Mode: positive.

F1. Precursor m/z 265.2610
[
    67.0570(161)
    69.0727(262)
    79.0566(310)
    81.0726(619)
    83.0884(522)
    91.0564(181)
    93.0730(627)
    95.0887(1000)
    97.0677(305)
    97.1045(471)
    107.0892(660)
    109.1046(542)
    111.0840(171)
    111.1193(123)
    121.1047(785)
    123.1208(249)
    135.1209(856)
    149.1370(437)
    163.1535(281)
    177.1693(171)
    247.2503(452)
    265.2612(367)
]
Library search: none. No confident formula. Precursor loses H2O to 247.2503. tR 7.2 min.

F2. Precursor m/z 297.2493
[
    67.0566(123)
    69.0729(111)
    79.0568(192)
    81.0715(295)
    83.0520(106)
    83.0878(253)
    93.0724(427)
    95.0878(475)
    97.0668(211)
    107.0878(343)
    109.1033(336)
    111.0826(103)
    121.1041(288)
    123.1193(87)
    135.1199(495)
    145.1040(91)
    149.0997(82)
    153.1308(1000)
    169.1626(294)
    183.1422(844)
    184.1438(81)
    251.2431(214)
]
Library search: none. No confident formula. Precursor loses CH2O2 to 251.2431. Fragments with one fitting formula: 97.0668 C6H9O+, 95.0878 C7H11+, 83.0878 C6H11+, 81.0715 C6H9+. tR 7.1 min.

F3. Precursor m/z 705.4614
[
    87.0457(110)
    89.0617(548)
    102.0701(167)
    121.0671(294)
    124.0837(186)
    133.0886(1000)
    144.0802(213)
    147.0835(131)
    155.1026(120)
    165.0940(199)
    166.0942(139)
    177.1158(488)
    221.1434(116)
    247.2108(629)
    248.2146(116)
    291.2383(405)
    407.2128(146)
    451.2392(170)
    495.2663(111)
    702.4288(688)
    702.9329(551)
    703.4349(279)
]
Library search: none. No confident formula. Fragments with one fitting formula: 89.0617 C4H9O2+, 87.0457 C4H7O2+. tR 7.0 min.

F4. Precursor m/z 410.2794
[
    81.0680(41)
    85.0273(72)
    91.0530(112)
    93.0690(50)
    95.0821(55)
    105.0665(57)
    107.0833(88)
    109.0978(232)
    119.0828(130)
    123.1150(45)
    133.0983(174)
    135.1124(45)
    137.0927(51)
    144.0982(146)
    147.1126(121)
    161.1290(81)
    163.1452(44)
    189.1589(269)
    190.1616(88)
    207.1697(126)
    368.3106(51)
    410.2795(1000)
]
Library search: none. No confident formula. Fragments with one fitting formula: 147.1126 C6H15N2O2+, 135.1124 C5H15N2O2+. tR 5.6 min.

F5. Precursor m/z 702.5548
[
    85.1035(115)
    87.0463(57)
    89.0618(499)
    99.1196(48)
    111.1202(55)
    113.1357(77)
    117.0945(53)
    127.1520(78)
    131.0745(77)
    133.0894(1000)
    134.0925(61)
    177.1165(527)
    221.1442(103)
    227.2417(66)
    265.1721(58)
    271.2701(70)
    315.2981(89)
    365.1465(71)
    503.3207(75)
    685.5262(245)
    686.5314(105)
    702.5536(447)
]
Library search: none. No confident formula. Precursor loses NH3 to 685.5262. Fragments with one fitting formula: 89.0618 C4H9O2+, 87.0463 C4H7O2+. tR 7.3 min.

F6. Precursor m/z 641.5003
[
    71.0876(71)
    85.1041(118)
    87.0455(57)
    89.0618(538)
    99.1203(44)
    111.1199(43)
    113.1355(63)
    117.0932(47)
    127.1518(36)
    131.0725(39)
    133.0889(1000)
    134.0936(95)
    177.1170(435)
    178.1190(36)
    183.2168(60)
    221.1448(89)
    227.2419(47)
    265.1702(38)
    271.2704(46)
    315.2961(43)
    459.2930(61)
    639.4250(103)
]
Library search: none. No confident formula. Fragments with one fitting formula: 89.0618 C4H9O2+, 87.0455 C4H7O2+, 71.0876 C5H11+. tR 7.3 min.

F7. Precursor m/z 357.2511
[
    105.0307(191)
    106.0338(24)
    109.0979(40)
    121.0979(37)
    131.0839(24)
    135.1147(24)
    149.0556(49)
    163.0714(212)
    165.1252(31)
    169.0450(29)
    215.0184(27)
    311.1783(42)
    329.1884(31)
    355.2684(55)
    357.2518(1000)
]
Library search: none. Ranked ion formulas (unconfirmed): C17H33N4O4+ 0.09. tR 6.5 min.

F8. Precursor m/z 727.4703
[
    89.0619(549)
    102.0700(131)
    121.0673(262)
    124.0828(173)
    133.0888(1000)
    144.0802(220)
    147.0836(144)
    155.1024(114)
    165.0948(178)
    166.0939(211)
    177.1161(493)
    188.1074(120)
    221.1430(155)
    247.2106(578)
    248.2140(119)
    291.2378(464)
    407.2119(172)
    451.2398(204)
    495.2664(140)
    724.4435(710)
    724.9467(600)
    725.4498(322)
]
Tentative composition C37H68NaO12+. This ion alone may not settle the call. tR 7.0 min.

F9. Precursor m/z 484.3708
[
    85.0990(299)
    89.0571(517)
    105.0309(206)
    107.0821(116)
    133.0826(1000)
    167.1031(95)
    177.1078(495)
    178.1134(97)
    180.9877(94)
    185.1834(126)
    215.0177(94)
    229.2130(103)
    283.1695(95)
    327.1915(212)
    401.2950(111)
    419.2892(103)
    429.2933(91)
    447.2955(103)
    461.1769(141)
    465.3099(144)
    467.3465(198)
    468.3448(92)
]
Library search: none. No confident formula. Precursor loses NH3 to 467.3465. tR 6.4 min.

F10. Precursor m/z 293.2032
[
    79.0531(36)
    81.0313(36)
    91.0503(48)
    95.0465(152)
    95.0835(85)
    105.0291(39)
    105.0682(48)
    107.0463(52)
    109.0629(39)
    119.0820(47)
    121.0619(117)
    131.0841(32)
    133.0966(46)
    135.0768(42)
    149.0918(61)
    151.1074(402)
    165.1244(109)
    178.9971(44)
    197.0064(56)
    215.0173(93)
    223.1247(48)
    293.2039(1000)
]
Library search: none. No confident formula. tR 6.2 min.

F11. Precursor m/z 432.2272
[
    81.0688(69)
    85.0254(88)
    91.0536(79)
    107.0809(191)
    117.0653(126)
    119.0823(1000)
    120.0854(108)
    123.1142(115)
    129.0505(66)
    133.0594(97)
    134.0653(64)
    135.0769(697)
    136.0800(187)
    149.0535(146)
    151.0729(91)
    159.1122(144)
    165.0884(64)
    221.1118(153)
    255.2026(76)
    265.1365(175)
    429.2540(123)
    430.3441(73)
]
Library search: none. No confident formula. Fragments with one fitting formula: 117.0653 C4H9N2O2+, 107.0809 C3H11N2O2+. tR 5.8 min.

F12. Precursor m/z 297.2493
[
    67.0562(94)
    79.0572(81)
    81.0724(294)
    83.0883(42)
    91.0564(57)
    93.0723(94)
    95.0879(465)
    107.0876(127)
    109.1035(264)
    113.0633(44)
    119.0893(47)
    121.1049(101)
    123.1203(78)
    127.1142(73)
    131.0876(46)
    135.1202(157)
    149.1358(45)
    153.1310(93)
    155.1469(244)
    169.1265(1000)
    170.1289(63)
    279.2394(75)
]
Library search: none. No confident formula. Fragments with one fitting formula: 95.0879 C7H11+, 93.0723 C7H9+, 67.0562 C5H7+. tR 7.0 min.

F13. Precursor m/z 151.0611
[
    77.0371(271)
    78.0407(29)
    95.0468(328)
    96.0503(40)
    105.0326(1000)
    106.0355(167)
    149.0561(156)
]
Likely formula C6H6N4O ([M+H]+, ion C6H7N4O+). A better scan would help confirm this. (p = 0.79). tR 6.0 min.

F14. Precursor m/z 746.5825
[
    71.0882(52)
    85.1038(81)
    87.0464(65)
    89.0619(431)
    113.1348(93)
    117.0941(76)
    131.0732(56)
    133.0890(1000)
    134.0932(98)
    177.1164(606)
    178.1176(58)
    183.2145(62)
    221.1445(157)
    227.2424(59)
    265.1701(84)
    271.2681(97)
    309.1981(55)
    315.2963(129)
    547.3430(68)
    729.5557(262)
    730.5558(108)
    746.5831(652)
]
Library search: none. No confident formula. Precursor loses NH3 to 729.5557. Fragments with one fitting formula: 113.1348 C8H17+, 89.0619 C4H9O2+, 87.0464 C4H7O2+. tR 7.3 min.

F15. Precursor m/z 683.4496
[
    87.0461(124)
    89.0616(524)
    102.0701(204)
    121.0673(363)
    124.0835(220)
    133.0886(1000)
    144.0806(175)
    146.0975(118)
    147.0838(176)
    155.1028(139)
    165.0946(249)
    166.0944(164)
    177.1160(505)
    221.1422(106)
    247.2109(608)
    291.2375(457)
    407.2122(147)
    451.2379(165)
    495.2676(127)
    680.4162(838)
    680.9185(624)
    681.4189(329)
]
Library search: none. No confident formula. Fragments with one fitting formula: 89.0616 C4H9O2+, 87.0461 C4H7O2+. tR 7.0 min.

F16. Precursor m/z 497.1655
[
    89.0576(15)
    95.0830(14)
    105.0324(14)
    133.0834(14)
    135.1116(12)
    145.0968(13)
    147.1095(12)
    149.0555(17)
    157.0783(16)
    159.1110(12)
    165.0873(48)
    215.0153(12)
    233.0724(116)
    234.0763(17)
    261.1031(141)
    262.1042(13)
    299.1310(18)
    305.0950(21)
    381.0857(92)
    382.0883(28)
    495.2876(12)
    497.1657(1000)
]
Tentative composition C21H30NaO12+. The call may need more than this one scan. tR 5.6 min.

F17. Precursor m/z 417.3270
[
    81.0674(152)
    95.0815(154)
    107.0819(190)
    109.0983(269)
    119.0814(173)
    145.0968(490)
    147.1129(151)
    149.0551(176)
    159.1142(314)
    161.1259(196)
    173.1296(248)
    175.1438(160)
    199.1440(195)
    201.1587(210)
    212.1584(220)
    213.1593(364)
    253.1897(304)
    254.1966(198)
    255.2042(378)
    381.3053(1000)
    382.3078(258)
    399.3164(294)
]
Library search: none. No confident formula. Precursor loses H2O to 399.3164, 2 H2O to 381.3053. Fragments with one fitting formula: 145.0968 C6H13N2O2+. tR 5.4 min.

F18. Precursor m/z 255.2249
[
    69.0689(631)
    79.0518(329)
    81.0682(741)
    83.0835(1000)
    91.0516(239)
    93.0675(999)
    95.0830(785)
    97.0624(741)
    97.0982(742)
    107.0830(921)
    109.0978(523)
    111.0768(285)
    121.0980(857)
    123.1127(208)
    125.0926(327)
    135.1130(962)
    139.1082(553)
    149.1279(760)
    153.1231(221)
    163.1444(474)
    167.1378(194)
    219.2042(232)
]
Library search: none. No confident formula. Precursor loses 2 H2O to 219.2042. tR 6.4 min.

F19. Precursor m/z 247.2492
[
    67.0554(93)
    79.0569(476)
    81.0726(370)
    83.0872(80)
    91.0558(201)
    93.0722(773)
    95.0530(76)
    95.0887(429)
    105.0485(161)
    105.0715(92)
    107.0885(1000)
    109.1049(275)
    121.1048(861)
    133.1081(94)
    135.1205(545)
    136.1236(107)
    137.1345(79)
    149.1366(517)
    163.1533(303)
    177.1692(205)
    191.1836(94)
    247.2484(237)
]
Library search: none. No confident formula. tR 7.2 min.

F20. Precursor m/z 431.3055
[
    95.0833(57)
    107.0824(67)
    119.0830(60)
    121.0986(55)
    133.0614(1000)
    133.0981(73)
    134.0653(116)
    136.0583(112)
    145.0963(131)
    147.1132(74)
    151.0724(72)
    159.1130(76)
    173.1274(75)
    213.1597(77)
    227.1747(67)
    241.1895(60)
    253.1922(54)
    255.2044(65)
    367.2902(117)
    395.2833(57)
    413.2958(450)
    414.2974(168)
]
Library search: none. No confident formula. Precursor loses H2O to 413.2958, CH2O2 + H2O to 367.2902. tR 5.5 min.

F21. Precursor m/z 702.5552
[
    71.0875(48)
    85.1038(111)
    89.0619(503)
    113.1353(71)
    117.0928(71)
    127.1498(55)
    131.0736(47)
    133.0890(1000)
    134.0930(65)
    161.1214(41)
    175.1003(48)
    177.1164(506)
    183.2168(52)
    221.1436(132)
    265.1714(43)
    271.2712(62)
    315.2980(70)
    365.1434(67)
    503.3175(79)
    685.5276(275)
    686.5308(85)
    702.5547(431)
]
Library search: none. Ranked ion formulas (unconfirmed): C39H76NO9+ 0.62. Under C39H76NO9+: fragments: 685.5276 C39H73O9+, 127.1498 C9H19+, 117.0928 C6H13O2+, 71.0875 C5H11+. Precursor loses NH3 to 685.5276. tR 7.2 min.

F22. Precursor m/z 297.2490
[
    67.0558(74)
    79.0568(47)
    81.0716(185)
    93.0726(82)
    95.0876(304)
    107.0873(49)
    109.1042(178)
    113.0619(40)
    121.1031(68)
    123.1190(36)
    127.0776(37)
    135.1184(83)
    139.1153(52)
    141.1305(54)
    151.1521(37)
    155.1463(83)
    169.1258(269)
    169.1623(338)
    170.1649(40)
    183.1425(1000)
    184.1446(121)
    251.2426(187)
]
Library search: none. No confident formula. Precursor loses CH2O2 to 251.2426. Fragments with one fitting formula: 95.0876 C7H11+, 81.0716 C6H9+, 67.0558 C5H7+. tR 7.1 min.

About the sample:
Species: Homo sapiens
Mass spectrometer: maXis
Preparation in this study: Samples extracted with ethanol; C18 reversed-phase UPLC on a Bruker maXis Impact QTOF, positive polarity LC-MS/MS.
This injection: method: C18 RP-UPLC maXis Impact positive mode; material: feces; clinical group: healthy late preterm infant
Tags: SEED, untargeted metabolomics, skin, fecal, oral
